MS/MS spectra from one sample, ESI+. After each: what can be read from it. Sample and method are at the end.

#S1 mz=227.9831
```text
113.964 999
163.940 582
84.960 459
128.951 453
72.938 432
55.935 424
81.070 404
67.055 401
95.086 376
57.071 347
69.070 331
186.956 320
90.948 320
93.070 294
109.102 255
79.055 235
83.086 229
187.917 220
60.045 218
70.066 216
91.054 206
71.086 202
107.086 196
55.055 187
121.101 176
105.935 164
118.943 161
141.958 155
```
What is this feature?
Reads as inorganic or metal-containing ion. Confidence 0.80. Retention 6.6 min.

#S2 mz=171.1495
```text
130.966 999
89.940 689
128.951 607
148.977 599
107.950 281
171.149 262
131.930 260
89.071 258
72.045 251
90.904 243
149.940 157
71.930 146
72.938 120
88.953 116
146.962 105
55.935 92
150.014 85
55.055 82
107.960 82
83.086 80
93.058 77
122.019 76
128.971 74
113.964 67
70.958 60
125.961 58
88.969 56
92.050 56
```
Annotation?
Best ion formula, uncertain: C9H19N2O+. The call may need more than this one scan. Some main peaks are unassigned, so the spectrum may be mixed. Retention 6.7 min.

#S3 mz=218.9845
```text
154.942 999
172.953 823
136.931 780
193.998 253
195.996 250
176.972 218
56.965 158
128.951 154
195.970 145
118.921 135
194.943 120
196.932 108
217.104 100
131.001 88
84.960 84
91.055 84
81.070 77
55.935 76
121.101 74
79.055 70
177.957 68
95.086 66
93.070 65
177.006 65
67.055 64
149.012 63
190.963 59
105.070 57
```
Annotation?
Reads as inorganic or metal-containing ion. A better scan would help confirm this. Confidence 0.78. Retention 6.6 min.

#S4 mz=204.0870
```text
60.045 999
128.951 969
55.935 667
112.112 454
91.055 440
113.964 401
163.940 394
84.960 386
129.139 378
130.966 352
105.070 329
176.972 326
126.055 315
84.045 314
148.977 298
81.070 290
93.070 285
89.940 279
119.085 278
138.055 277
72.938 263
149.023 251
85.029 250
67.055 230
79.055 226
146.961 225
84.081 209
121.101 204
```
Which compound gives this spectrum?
Ion formula C8H14NO5+; adduct and structure open. A better scan would help confirm this. Some main peaks are unassigned, so the spectrum may be mixed. Retention 6.6 min.

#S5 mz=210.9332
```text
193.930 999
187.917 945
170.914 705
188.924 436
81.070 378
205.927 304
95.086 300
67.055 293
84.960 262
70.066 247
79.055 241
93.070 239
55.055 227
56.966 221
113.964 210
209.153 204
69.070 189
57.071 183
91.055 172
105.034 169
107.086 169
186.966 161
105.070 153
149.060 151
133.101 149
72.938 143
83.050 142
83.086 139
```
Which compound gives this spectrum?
Reads as inorganic or metal-containing ion. A better scan would help confirm this. Confidence 0.78. Retention 6.6 min.

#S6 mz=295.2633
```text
69.070 999 C5H9+
81.070 905 C6H9+
95.086 819 C7H11+
67.055 687 C5H7+
83.086 627 C6H11+
55.055 579 C4H7+
263.237 520 C18H31O+ (CH4O lost)
97.101 511 C7H13+
245.226 492 C18H29+ (CH6O2 lost)
109.101 425 C8H13+
57.071 399 C4H9+
93.070 362 C7H9+
107.086 328 C8H11+
121.101 305 C9H13+
149.132 268 C11H17+
79.055 264 C6H7+
135.117 234 C10H15+
133.101 220 C10H13+
247.242 202 C18H31+ (CH4O2 lost)
123.117 202 C9H15+
111.117 202 C8H15+
119.086 195 C9H11+
91.055 192 C7H7+
216.891 191
105.070 181 C8H9+
163.148 180 C12H19+
97.065 179 C6H9O+
71.086 173 C5H11+
```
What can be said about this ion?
Tentatively the lipid FA 18:1;O methyl ester (C19H36O3, [M+H-H2O]+). Confidence 0.65. Retention 6.6 min.

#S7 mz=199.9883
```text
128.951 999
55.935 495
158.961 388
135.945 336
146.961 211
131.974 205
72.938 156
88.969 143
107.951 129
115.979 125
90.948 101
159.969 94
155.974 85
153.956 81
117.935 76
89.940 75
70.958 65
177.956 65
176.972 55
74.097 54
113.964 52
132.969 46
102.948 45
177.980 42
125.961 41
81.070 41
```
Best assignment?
Reads as inorganic or metal-containing ion. Confidence 0.80. Retention 6.6 min.

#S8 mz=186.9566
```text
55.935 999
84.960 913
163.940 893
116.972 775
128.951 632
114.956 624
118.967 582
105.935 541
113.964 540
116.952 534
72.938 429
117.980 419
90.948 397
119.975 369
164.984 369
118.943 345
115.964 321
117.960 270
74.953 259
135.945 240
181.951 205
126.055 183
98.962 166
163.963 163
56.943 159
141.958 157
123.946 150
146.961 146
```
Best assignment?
Reads as inorganic or metal-containing ion. Confidence 0.80. Retention 6.6 min.

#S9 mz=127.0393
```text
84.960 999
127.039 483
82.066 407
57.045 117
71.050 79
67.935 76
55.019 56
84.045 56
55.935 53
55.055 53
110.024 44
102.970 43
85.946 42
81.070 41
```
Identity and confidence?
Ion formula C6H7O3+; adduct and structure open. This ion alone may not settle the call. Some main peaks are unassigned, so the spectrum may be mixed. Retention 6.6 min.

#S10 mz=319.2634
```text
319.262 999 C21H35O2+ precursor
81.070 791 C6H9+
95.086 664 C7H11+
67.055 592 C5H7+
93.070 586 C7H9+
121.101 521 C9H13+
79.055 384 C6H7+
105.070 321 C8H9+
107.086 295 C8H11+
287.236 270 C20H31O+ (CH4O lost)
119.086 270 C9H11+
109.101 265 C8H13+
133.101 245 C10H13+
91.055 243 C7H7+
135.116 209 C10H15+
131.085 185 C10H11+
147.117 182 C11H15+
69.070 180 C5H9+
55.055 177 C4H7+
269.226 160 C20H29+ (CH6O2 lost)
245.226 160 C18H29+ (C3H6O2 lost)
161.132 140 C12H17+
163.148 127 C12H19+
123.117 123 C9H15+
57.071 122 C4H9+
83.086 119 C6H11+
145.101 116 C11H13+
235.169 109 C15H23O2+ (C6H12 lost)
```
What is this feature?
Tentatively the lipid FA 20:3;O methyl ester (C21H36O3, [M+H-H2O]+). Confidence 0.74. Retention 6.6 min.

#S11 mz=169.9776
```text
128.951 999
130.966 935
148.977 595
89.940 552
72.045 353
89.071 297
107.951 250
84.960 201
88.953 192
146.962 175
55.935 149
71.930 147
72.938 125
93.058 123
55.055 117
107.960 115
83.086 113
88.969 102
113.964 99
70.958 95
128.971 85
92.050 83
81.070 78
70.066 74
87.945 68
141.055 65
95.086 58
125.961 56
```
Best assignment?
Reads as inorganic or metal-containing ion. Confidence 0.80. Retention 6.6 min.

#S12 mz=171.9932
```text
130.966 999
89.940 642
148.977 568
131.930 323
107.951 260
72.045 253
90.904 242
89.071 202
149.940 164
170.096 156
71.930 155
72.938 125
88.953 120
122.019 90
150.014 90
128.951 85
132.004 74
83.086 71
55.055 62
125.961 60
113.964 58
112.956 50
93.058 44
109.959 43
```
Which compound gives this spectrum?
Reads as inorganic or metal-containing ion. Confidence 0.80. Retention 6.6 min.

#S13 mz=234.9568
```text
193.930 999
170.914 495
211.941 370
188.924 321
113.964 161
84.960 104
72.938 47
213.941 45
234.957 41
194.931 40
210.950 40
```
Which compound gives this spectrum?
Reads as inorganic or metal-containing ion. Confidence 0.80. Retention 6.6 min.

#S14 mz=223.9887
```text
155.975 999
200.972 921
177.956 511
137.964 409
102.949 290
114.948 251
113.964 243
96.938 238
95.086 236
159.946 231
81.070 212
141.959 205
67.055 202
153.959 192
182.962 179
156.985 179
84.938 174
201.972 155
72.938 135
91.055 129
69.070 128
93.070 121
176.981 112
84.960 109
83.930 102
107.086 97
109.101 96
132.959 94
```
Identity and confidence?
Reads as inorganic or metal-containing ion. Confidence 0.80. Retention 6.6 min.

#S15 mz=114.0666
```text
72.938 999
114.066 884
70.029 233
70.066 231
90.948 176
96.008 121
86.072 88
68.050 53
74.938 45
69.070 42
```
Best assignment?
Best ion formula, uncertain: C4H8N3O+. Retention 6.6 min.

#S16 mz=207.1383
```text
84.960 999
81.070 291 C6H9+
93.070 259 C7H9+
67.055 231 C5H7+
95.086 208 C7H11+
91.055 188 C7H7+
79.055 187 C6H7+
125.986 186
113.964 173
183.922 150
116.053 144
119.085 140 C9H11+ (C4H8O2 lost)
95.050 137 C6H7O+
207.137 137 C13H19O2+ precursor
105.070 134 C8H9+
69.071 128 C5H9+
71.086 122 C5H11+
121.101 121 C9H13+ (C4H6O2 lost)
147.117 118 C11H15+ (C2H4O2 lost)
141.978 115
72.938 115
184.969 113
109.101 112 C8H13+ (C5H6O2 lost)
143.997 103
107.086 102 C8H11+
107.050 101 C7H7O+
109.065 97 C7H9O+ (C6H10O lost)
201.933 90
```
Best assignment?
Ion formula C13H19O2+; adduct and structure open. Confidence 0.99. Retention 6.6 min.

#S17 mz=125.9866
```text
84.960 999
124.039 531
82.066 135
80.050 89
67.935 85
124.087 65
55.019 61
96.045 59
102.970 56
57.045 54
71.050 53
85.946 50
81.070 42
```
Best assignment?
Unassigned. Retention 6.6 min.

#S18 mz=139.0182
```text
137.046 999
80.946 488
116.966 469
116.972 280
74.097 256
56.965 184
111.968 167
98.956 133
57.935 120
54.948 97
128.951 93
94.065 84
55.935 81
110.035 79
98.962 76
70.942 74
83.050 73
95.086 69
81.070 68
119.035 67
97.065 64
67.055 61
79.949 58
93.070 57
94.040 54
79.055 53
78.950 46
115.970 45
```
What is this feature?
Reads as inorganic or metal-containing ion. Confidence 0.80. Retention 6.7 min.

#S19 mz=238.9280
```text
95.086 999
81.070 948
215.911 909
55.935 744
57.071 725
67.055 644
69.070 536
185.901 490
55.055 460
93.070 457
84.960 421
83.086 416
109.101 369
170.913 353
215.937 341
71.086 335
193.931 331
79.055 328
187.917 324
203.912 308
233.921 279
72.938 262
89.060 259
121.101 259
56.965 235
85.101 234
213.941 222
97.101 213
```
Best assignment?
Reads as inorganic or metal-containing ion. A better scan would help confirm this. Confidence 0.78. Retention 6.6 min.

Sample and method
Organism or sample type: Mus musculus
Mass spectrometer: Q Exactive Plus
Preparation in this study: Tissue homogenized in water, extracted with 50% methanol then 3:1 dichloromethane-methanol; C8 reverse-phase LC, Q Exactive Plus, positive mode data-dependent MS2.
Time: 10 days of treatment
Health: acute Chagas disease (T. cruzi infected)
Material: large intestine tissue
Intestine segment position: B
Treatment: carnitine
Project: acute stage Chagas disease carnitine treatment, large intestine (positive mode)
